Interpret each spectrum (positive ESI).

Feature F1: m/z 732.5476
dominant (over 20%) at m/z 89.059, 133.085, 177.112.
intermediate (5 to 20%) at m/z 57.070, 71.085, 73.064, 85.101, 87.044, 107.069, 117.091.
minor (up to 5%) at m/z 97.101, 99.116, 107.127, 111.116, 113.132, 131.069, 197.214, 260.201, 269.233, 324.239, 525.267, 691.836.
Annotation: Tentatively CCCCCCCCCCCCOCCOCCOCCOCCOCCOCCOCCOCCOCCOCCOCCOCCO or a related isomer (C36H74O13, [M+NH4]+). RT 10.0 min.
Assigned peaks: 57.070 = C4H9+; 71.085 = C5H11+; 73.064 = C4H9O+; 85.101 = C6H13+; 87.044 = C4H7O2+; 89.059 = C4H9O2+; 107.069 = C4H11O3+; 117.091 = C6H13O2+; 133.085 = C6H13O3+; 177.112 = C8H17O4+
Possible structures for C36H74O13 [M+NH4]+ (probability): 40% CCCCCCCCCCCCOCCOCCOCCOCCOCCOCCOCCOCCOCCOCCOCCOCCO; 60% not listed

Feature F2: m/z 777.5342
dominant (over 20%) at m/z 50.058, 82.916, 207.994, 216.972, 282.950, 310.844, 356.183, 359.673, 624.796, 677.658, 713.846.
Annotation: Best ion formula, uncertain: C39H78NaO13+. Another ion of the same compound would help confirm this. Much of the strong signal is not assigned to this ion. RT 10.2 min.

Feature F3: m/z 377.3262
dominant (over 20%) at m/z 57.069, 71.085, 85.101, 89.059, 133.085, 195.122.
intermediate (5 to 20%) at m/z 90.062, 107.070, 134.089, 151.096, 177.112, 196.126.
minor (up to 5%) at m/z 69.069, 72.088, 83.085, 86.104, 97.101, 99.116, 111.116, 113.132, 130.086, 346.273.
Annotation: Tentatively 2-[2-[2-(2-tridecoxyethoxy)ethoxy]ethoxy]ethanol, CCCCCCCCCCCCCOCCOCCOCCOCCO or a related isomer (C21H44O5, [M+H]+). RT 10.2 min.
Assigned peaks: 57.069 = C4H9+; 71.085 = C5H11+; 85.101 = C6H13+; 99.116 = C7H15+; 107.070 = C4H11O3+; 151.096 = C6H15O4+; 195.122 = C8H19O5+
Possible structures for C21H44O5 [M+H]+ (probability): 58% 2-[2-[2-(2-tridecoxyethoxy)ethoxy]ethoxy]ethanol, CCCCCCCCCCCCCOCCOCCOCCOCCO; 42% not listed

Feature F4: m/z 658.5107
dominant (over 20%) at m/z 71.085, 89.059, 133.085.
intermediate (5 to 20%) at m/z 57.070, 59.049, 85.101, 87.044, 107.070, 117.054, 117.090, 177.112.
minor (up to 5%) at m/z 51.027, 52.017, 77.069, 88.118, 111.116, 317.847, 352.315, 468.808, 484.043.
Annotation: Tentatively C13-Alcohol-10-ethoxylate, CCCCCCCCCCCCCOCCOCCOCCOCCOCCOCCOCCOCCOCCOCCO or a related isomer (C33H68O11, [M+NH4]+). RT 10.2 min.
Assigned peaks: 57.070 = C4H9+; 59.049 = C3H7O+; 71.085 = C5H11+; 85.101 = C6H13+; 87.044 = C4H7O2+; 89.059 = C4H9O2+; 107.070 = C4H11O3+; 111.116 = C8H15+; 117.054 = C5H9O3+; 117.090 = C6H13O2+; 133.085 = C6H13O3+; 177.112 = C8H17O4+
Possible structures for C33H68O11 [M+NH4]+ (probability): 24% C13-Alcohol-10-ethoxylate, CCCCCCCCCCCCCOCCOCCOCCOCCOCCOCCOCCOCCOCCOCCO; 4% CC(C)CCCCCCCCCCOCCOCCOCCOCCOCCOCCOCCOCCOCCOCCO; 72% not listed

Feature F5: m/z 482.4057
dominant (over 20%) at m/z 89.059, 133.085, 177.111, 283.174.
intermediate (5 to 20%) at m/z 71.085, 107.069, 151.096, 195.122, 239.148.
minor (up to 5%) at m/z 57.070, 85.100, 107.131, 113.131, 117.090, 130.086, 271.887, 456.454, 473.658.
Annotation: Ion C25H56NO7+, likely [M+NH4]+ of C25H52O7; structure open. RT 10.3 min.
Assigned peaks: 71.085 = C5H11+; 107.069 = C4H11O3+; 151.096 = C6H15O4+; 195.122 = C8H19O5+; 239.148 = C10H23O6+; 283.174 = C12H27O7+
Possible structures for C25H52O7 [M+NH4]+ (probability): 27% CCCCCCCCCCCCCOCCOCCOCCOCCOCCOCCO; 8% CCCCCCCCCCCC(C)OCCOCCOCCOCCOCCOCCO (in silico); 65% not listed

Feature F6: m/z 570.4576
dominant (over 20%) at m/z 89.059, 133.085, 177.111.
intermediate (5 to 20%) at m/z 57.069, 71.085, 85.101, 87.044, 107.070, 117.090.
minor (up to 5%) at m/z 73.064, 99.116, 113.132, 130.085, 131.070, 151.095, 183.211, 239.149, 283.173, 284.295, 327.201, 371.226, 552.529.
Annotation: Tentatively CCCCCCCCCCCCCOCCOCCOCCOCCOCCOCCOCCOCCO or a related isomer (C29H60O9, [M+NH4]+). RT 10.4 min.
Assigned peaks: 57.069 = C4H9+; 71.085 = C5H11+; 85.101 = C6H13+; 87.044 = C4H7O2+; 89.059 = C4H9O2+; 107.070 = C4H11O3+; 117.090 = C6H13O2+; 133.085 = C6H13O3+; 177.111 = C8H17O4+
Possible structures for C29H60O9 [M+NH4]+ (probability): 23% CCCCCCCCCCCCCOCCOCCOCCOCCOCCOCCOCCOCCO; 10% CC(C)CCCCCCCCCCOCCOCCOCCOCCOCCOCCOCCOCCO; 67% not listed

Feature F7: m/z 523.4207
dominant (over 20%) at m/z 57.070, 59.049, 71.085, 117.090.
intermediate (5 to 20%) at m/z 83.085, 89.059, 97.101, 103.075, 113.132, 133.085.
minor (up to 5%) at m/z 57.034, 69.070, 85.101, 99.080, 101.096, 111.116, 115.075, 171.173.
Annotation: Best ion formula, uncertain: C28H59O8+. RT 10.5 min.
Assigned peaks: 57.070 = C4H9+; 59.049 = C3H7O+; 71.085 = C5H11+; 83.085 = C6H11+; 85.101 = C6H13+; 97.101 = C7H13+; 103.075 = C5H11O2+; 113.132 = C8H17+; 117.090 = C6H13O2+

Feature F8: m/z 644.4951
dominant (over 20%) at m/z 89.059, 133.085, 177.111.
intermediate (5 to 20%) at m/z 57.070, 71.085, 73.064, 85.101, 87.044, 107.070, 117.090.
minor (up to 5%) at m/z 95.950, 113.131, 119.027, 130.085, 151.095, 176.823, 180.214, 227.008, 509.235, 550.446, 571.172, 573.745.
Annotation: Tentatively CCCCCCCCCCCCOCCOCCOCCOCCOCCOCCOCCOCCOCCOCCO or a related isomer (C32H66O11, [M+NH4]+). Likely class: Organooxygen compounds. RT 10.6 min.
Assigned peaks: 57.070 = C4H9+; 71.085 = C5H11+; 73.064 = C4H9O+; 85.101 = C6H13+; 87.044 = C4H7O2+; 89.059 = C4H9O2+; 107.070 = C4H11O3+; 117.090 = C6H13O2+; 133.085 = C6H13O3+; 177.111 = C8H17O4+
Possible structures for C32H66O11 [M+NH4]+ (probability): 51% CCCCCCCCCCCCOCCOCCOCCOCCOCCOCCOCCOCCOCCOCCO; 49% not listed

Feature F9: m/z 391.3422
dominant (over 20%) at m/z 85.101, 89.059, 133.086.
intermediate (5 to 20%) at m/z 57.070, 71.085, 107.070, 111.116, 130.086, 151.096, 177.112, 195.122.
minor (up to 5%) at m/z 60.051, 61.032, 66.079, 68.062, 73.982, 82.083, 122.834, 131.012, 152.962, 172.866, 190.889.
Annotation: Tentatively 2-[2-[2-(2-tetradecoxyethoxy)ethoxy]ethoxy]ethanol, CCCCCCCCCCCCCCOCCOCCOCCOCCO or a related isomer (C22H46O5, [M+H]+). RT 10.7 min.
Assigned peaks: 57.070 = C4H9+; 71.085 = C5H11+; 85.101 = C6H13+; 107.070 = C4H11O3+; 111.116 = C8H15+; 151.096 = C6H15O4+; 195.122 = C8H19O5+
Possible structures for C22H46O5 [M+H]+ (probability): 63% 2-[2-[2-(2-tetradecoxyethoxy)ethoxy]ethoxy]ethanol, CCCCCCCCCCCCCCOCCOCCOCCOCCO; 37% not listed

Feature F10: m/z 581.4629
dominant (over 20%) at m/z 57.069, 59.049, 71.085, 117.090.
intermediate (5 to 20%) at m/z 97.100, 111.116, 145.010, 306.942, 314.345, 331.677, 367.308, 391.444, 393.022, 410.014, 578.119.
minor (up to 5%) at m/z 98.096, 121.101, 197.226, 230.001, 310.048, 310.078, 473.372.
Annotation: Ion C31H65O9+, likely [M+H]+ of C31H64O9; structure open. A better scan would help confirm this. RT 10.7 min.
Assigned peaks: 57.069 = C4H9+; 59.049 = C3H7O+; 71.085 = C5H11+; 97.100 = C7H13+; 111.116 = C8H15+; 117.090 = C6H13O2+; 121.101 = C9H13+; 197.226 = C14H29+
Possible structures for C31H64O9 [M+H]+ (probability): 32% CCCCCCCCCCCCCCCOCCOCCOCCOCCOCCOCCOCCOCCO; 68% not listed

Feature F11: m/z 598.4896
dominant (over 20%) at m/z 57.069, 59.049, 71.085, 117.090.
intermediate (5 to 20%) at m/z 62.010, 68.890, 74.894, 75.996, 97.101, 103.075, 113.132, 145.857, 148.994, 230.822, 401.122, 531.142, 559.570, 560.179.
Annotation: Ion C31H68NO9+, likely [M+NH4]+ of C31H64O9; structure open. RT 10.7 min.
Assigned peaks: 57.069 = C4H9+; 59.049 = C3H7O+; 71.085 = C5H11+; 97.101 = C7H13+; 103.075 = C5H11O2+; 113.132 = C8H17+; 117.090 = C6H13O2+

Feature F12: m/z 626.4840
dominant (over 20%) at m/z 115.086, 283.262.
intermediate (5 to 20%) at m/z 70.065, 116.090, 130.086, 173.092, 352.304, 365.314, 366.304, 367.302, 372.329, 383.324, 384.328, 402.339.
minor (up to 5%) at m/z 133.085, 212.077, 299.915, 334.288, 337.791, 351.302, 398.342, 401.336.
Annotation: Likely CCCCCCCCCCCCCCCC(=O)OCCOCCOCCOCCOCCOCCOCCOCCO or a close isomer (C32H64O10, [M+NH4]+). RT 10.8 min.
Assigned peaks: 283.262 = C18H35O2+
Possible structures for C32H64O10 [M+NH4]+ (probability): 73% CCCCCCCCCCCCCCCC(=O)OCCOCCOCCOCCOCCOCCOCCOCCO; 27% not listed

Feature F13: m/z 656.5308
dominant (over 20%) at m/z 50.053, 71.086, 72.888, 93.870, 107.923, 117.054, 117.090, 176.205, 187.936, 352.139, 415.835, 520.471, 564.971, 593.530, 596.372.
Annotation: The ion is C34H74NO10+. A better scan would help confirm this. RT 10.9 min.

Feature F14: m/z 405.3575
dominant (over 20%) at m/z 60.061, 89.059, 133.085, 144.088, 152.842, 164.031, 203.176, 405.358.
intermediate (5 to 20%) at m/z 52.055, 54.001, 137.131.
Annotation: The ion is C23H49O5+. A better scan would help confirm this. RT 10.9 min.

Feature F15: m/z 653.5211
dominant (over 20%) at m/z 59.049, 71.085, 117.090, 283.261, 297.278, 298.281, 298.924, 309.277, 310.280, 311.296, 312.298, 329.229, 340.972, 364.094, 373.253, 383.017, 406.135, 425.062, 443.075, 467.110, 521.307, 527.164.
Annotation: Small ions: 71.085 C5H11+, 59.049 C3H7O+. RT 11.1 min.

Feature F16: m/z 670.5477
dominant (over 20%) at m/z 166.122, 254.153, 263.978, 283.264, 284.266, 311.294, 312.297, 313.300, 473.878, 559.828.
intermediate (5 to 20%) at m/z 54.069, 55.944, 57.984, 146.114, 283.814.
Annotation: Best ion formula, uncertain: C35H76NO10+. A better scan would help confirm this. RT 11.1 min.

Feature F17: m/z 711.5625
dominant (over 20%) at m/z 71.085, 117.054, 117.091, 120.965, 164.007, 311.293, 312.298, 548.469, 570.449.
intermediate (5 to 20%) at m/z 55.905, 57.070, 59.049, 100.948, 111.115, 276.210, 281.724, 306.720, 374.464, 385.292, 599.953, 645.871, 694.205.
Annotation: The ion is C38H79O11+. Another ion of the same compound would help confirm this. RT 11.3 min.

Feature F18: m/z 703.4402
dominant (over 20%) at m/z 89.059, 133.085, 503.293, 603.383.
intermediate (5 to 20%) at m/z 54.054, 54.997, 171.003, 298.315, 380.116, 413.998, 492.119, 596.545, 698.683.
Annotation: Small ions: 133.085 C6H13O3+, 89.059 C4H9O2+. Possible markers: 133.085 (polyethylene glycol unit), 89.059 (polyethylene glycol unit). RT 11.5 min.

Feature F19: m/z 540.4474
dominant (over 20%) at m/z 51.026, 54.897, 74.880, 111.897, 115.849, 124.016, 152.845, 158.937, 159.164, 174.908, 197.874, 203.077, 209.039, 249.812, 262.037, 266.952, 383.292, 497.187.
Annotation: The ion is C28H62NO8+. A better scan would help confirm this. RT 11.7 min.

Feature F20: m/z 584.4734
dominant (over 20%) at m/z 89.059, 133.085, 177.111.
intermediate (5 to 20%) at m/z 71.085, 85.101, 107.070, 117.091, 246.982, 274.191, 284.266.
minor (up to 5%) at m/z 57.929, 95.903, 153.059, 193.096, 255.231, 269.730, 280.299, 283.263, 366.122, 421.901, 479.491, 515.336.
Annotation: Tentatively CCCCCCCCCCCCCCOCCOCCOCCOCCOCCOCCOCCOCCO or a related isomer (C30H62O9, [M+NH4]+). RT 11.7 min.
Assigned peaks: 71.085 = C5H11+; 85.101 = C6H13+; 89.059 = C4H9O2+; 107.070 = C4H11O3+; 117.091 = C6H13O2+; 133.085 = C6H13O3+; 177.111 = C8H17O4+
Possible structures for C30H62O9 [M+NH4]+ (probability): 44% CCCCCCCCCCCCCCOCCOCCOCCOCCOCCOCCOCCOCCO; 56% not listed

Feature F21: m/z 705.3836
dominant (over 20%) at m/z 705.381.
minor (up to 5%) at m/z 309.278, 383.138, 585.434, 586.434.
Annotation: Best ion formula, uncertain: C36H58NaO12+. A better scan would help confirm this. RT 12.1 min.

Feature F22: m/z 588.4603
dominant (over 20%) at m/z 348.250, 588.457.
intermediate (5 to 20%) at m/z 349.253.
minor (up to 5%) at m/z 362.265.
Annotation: Ion C34H63NNaO5+, likely [M+Na]+ of C34H63NO5; structure open. Likely class: Carboxylic acids and derivatives. RT 13.2 min.
Assigned peaks: 348.250 = C19H35NNaO3+; 588.457 = C34H63NNaO5+ (precursor)
Possible structures for C34H63NO5 [M+Na]+ (probability): 30% CC(C)CCCCCCCC=CCCC(=O)OC(CCCCCCCCCCCC(C)C)CC(=O)NCC(=O)O; 14% CCCCCC=CCCCCCCCC(=O)OC(CCCCCCCC)CCCCCCCC(=O)NCC(=O)O; 3% 2-[9-[(Z)-tetradec-9-enoyl]oxyoctadecanoylamino]acetic acid, CCCCC=CCCCCCCCC(=O)OC(CCCCCCCCC)CCCCCCCC(=O)NCC(=O)O; 53% not listed

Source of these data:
Source given for the study: environmental samples
MS platform: LTQ Orbitrap Elite
Study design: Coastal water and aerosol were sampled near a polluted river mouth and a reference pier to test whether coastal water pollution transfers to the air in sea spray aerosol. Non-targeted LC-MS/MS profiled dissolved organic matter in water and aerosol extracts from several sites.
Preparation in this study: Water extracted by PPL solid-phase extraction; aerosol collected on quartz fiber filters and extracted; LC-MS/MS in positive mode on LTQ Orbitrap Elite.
Latitude and longitude as deposited: 32.55 N, 117.08 W
Extract: PPL solid-phase extraction
Site: Tijuana River
Setting: river water (Tijuana River)
Material: seawater or river water
Method: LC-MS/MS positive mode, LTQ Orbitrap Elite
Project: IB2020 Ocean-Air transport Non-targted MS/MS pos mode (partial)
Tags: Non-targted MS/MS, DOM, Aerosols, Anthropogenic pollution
